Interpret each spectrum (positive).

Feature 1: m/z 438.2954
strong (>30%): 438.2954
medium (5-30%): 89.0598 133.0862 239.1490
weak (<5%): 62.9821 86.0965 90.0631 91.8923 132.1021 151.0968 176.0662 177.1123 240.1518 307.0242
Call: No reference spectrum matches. No confident formula. Small ions: 133.0862 C6H13O3+, 132.1021 C6H14NO2+, 89.0598 C4H9O2+, 86.0965 C5H12N+. Possible markers: 133.0862 (polyethylene glycol unit), 89.0598 (polyethylene glycol unit). Eluted at 6.7 min.

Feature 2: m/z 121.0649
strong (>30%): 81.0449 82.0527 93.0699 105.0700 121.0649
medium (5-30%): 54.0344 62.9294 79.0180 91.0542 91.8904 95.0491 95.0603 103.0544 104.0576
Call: The ion is C8H9O+. Eluted at 6.8 min.

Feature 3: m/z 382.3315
strong (>30%): 72.0810 118.0864
medium (5-30%): 68.9510 89.0596 91.8919 95.0851 99.0920 119.0899 161.1939 163.0445 184.8891 224.9326 343.3921
Call: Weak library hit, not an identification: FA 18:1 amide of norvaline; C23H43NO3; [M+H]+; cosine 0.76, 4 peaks. Tentative formulas, best first: C23H44NO3+, score 0.61. If right, neutral C23H43NO3, [M+H]+. Assuming C23H44NO3+: main product ions: 118.0864 C5H12NO2+, 95.0851 C7H11+, 72.0810 C4H10N+. Eluted at 6.8 min.

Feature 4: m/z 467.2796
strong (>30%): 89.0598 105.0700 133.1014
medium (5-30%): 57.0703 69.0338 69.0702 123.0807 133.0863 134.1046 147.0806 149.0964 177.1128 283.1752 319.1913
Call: Likely formula C29H38O5 ([M+H]+, ion C29H39O5+). Eluted at 6.9 min.
Candidates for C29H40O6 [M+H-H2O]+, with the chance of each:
CCCc1ccc(C2OC(C(O)CO)C3OC(c4ccc(CCC)cc4)OC(CCC)C3O2)cc1: 11%
something else: 89%
Fragment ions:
m/z 319.1913 C19H27O4+
m/z 149.0964 C10H13O+
m/z 147.0806 C10H11O+
m/z 133.1014 C10H13+
m/z 123.0807 C8H11O+
m/z 105.0700 C8H9+
m/z 69.0702 C5H9+
m/z 69.0338 C4H5O+
m/z 57.0703 C4H9+

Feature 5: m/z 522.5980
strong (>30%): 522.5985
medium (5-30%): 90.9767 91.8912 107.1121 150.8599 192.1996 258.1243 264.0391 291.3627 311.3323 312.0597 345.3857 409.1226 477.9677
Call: Ion formula probably C36H76N+. A better scan would help confirm this. Eluted at 7.2 min.

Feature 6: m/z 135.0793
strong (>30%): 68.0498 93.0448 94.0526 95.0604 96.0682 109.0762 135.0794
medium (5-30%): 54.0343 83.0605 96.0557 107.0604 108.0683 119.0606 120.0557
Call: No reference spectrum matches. No confident formula. Precursor loses HCN to 108.0683. Small ions: 120.0557 C6H6N3+, 119.0606 C7H7N2+, 107.0604 C6H7N2+, 96.0557 C4H6N3+, 95.0604 C5H7N2+, 93.0448 C5H5N2+, 68.0498 C4H6N+. Eluted at 7.3 min.

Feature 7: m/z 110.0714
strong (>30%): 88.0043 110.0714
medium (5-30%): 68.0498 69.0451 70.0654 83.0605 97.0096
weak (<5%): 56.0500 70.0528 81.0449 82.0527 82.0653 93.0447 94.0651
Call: The ion is C5H8N3+. Eluted at 7.7 min.
Fragment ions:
m/z 110.0714 C5H8N3+ (precursor)
m/z 93.0447 C5H5N2+ loss of NH3
m/z 83.0605 C4H7N2+ loss of HCN
m/z 81.0449 C4H5N2+ loss of CH3N
m/z 70.0654 C4H8N+ loss of CN2
m/z 69.0451 C3H5N2+ loss of C2H3N
m/z 68.0498 C4H6N+ loss of CH2N2
m/z 56.0500 C3H6N+ loss of C2H2N2

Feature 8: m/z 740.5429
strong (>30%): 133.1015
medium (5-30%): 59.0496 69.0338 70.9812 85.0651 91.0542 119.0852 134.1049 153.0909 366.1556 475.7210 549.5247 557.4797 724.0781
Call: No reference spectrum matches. Tentative formulas, best first: C38H79NO10P+, score 0.62. If right, neutral C38H78NO10P, [M+H]+. Assuming C38H79NO10P+: fragment formulas: 557.4797 C33H65O6+, 549.5247 C36H69O3+, 153.0909 C9H13O2+, 133.1015 C10H13+, 119.0852 C9H11+, 91.0542 C7H7+, 85.0651 C5H9O+, 69.0338 C4H5O+, 59.0496 C3H7O+. Eluted at 8.0 min.

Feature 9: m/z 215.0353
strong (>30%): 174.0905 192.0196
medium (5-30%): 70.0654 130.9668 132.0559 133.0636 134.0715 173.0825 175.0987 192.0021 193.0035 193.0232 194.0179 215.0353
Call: Reads as iron adduct ion (FeC6H13N3O2+). A better scan would help confirm this. Eluted at 8.2 min.

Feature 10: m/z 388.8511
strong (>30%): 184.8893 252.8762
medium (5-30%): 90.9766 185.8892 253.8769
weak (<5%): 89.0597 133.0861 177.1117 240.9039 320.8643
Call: Likely inorganic or metal-containing ion. Eluted at 8.3 min.

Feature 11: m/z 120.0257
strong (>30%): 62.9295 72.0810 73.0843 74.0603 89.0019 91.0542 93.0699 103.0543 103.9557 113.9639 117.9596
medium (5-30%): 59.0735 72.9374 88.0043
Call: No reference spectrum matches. No confident formula. Eluted at 8.3 min.

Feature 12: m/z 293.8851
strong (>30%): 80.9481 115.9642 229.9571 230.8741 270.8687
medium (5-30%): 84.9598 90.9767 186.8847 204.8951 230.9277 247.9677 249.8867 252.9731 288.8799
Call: Likely inorganic or metal-containing ion. Eluted at 8.4 min.

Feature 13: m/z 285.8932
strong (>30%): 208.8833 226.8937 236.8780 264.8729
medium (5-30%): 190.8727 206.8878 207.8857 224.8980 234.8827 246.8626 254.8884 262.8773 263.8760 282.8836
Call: Likely inorganic or metal-containing ion. Eluted at 8.5 min.

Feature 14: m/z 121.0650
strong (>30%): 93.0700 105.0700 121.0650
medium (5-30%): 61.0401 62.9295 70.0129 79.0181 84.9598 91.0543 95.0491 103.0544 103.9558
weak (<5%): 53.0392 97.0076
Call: The ion is C8H9O+. Eluted at 9.0 min.

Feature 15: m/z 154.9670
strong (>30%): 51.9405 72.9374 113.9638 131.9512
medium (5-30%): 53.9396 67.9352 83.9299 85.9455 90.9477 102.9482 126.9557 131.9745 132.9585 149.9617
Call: Likely inorganic or metal-containing ion. Eluted at 9.0 min.

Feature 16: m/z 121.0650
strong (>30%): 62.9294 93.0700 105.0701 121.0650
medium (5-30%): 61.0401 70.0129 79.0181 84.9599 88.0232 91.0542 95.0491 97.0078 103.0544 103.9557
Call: The ion is C8H9O+. Eluted at 9.5 min.

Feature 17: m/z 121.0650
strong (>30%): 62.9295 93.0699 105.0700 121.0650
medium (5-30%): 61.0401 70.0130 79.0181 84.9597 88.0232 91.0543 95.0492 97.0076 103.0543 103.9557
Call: The ion is C8H9O+. Eluted at 9.8 min.

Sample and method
Organism or sample type: Homo sapiens
Instrument: Q Exactive
Preparation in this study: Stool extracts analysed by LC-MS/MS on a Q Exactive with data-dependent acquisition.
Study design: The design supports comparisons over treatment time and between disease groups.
Time: week 2
Material: feces
Clinical group: Crohn's disease
Study: Untargeted Metabolomics Samples UCSD
MassIVE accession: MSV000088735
